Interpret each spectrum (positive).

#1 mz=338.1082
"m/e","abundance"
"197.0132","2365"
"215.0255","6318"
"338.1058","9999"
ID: Best ion formula, uncertain: C18H18NaO5+. What was isolated is the M+1 isotope of that ion. RT 185 s.

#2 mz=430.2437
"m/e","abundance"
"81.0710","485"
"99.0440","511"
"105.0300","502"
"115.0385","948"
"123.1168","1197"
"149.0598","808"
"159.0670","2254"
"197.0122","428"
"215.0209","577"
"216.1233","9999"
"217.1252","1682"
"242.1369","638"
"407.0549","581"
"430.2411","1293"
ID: [M+H]+ of C21H35NO8, probably COC(=O)CCC(=O)OCCN1C(C)(C)CC(OC(=O)CCC(=O)OC)CC1(C)C. Class: Carboxylic acids and derivatives. RT 205 s.
Peaks:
  m/z 81.0710 C6H9+
  m/z 99.0440 C5H7O2+
  m/z 115.0385 C5H7O3+ from *C(=O)CCC(=O)OC
  m/z 123.1168 C9H15+
  m/z 149.0598 C9H9O2+
  m/z 159.0670 C7H11O4+ from *CCOC(=O)CCC(=O)OC
  m/z 215.0209 C8H7O7+
  m/z 216.1233 C10H18NO4+
  m/z 242.1369 C12H20NO4+
  m/z 430.2411 C21H36NO8+ (precursor)
Ranked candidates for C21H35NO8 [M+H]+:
  COC(=O)CCC(=O)OCCN1C(C)(C)CC(OC(=O)CCC(=O)OC)CC1(C)C: 0.77
  not listed: 0.23

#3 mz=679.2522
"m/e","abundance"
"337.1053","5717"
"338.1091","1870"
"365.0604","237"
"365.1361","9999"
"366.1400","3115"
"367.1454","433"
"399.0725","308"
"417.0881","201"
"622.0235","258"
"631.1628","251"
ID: Formula candidates: C40H39O10+ (score 0.15, explains 88%). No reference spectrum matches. RT 165 s.

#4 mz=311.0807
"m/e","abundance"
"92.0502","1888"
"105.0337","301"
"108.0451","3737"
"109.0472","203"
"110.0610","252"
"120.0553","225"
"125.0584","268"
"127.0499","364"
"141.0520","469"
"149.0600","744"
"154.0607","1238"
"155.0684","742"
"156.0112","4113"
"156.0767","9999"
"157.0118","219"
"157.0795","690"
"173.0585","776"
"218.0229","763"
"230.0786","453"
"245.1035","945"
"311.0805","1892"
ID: [M+H]+ of C12H14N4O4S, probably Sulfadimethoxine, COc1cc(NS(=O)(=O)c2ccc(N)cc2)nc(OC)n1. RT 231 s.
Peaks:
  m/z 92.0502 C6H6N+ from *c1ccc(N)cc1
  m/z 108.0451 C6H6NO+
  m/z 149.0600 C9H9O2+
  m/z 154.0607 C6H8N3O2+ from *Nc1cc(OC)nc(OC)n1
  m/z 156.0112 C6H6NO2S+ from *S(=O)(=O)c1ccc(N)cc1
  m/z 156.0767 C6H10N3O2+ from *Nc1cc(OC)nc(OC)n1
  m/z 218.0229 C6H8N3O4S+ from *S(=O)(=O)Nc1cc(OC)nc(OC)n1
  m/z 245.1035 C12H13N4O2+ loss of H2O2S
  m/z 311.0805 C12H15N4O4S+ (precursor)
Ranked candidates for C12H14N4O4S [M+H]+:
  Sulfadimethoxine, COc1cc(NS(=O)(=O)c2ccc(N)cc2)nc(OC)n1: 0.79
  sulphamoprine, COc1cc(OC)nc(NS(=O)(=O)c2ccc(N)cc2)n1: 0.09
  Sulfadoxine, COc1ncnc(NS(=O)(=O)c2ccc(N)cc2)c1OC: 0.05
  not listed: 0.07

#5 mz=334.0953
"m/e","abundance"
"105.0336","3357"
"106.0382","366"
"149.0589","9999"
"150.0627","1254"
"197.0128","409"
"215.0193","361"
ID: No confident formula. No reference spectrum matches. RT 171 s.

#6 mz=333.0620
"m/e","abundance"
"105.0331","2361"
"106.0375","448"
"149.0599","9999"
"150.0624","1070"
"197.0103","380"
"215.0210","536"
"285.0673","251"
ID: [M+Na]+ of C12H14N4O4S, probably Sulfadimethoxine, COc1cc(NS(=O)(=O)c2ccc(N)cc2)nc(OC)n1. Another ion of the same compound would help confirm this. RT 233 s.
Peaks:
  m/z 149.0599 C9H9O2+

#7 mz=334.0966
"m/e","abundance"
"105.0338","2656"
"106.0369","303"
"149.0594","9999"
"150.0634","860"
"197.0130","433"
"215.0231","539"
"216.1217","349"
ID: No confident formula. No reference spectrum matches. RT 210 s.

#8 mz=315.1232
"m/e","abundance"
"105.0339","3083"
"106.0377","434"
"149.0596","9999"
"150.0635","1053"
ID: Tentatively Diethylene glycol dibenzoate, O=C(OCCOCCOC(=O)c1ccccc1)c1ccccc1 (C18H18O5, [M+H]+). RT 163 s.
Peaks:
  m/z 105.0339 C7H5O+
  m/z 149.0596 C9H9O2+
Ranked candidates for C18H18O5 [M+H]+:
  Diethylene glycol dibenzoate, O=C(OCCOCCOC(=O)c1ccccc1)c1ccccc1: 0.56
  not listed: 0.44

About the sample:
Mass spectrometer: maXis
Run type: blank
Method: C18 RP-UPLC maXis Impact positive mode
Tags: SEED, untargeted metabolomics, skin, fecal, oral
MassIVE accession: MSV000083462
